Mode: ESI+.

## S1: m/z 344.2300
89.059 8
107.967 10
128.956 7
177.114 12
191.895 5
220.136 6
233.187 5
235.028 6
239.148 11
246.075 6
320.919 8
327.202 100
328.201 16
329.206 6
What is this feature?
Likely heptaethylene glycol, OCCOCCOCCOCCOCCOCCOCCO (C14H30O8, [M+NH4]+). A better scan would help confirm this. Estimated probability 0.89. Observed at 818 s.
Chance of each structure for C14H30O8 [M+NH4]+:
- heptaethylene glycol, OCCOCCOCCOCCOCCOCCOCCO 0.89
- none of these 0.11
Peak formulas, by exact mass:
- 89.059 = C4H9O2+ (piece *CCOCCO)
- 239.148 = C10H23O6+ (piece *OCCOCCOCCOCCOCCO)
- 327.202 = C14H31O8+ (loss of NH3)

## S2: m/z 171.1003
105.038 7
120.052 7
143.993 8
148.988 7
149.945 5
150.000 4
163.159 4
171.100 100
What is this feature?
Ion formula probably C7H16NaO3+. This ion alone may not settle the call. Observed at 97 s.

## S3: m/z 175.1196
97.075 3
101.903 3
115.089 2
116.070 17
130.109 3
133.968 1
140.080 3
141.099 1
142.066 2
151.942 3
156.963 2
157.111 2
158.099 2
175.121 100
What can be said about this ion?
Formula candidates: C6H15N4O2+, score 0.15. Small ions: 116.070 C5H10NO2+. Observed at 18 s.

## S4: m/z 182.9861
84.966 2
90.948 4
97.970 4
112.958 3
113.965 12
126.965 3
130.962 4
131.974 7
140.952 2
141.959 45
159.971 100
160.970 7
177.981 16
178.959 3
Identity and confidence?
Likely inorganic or metal-containing ion. Estimated probability 0.80. Observed at 891 s.

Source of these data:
MS platform: maXis 4G
Study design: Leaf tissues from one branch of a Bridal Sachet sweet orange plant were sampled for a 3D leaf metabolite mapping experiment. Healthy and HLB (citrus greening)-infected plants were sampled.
Run details: run type: blank
Dataset: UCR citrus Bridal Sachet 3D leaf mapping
Keywords: citrus, orange, HLB, greening, leaf
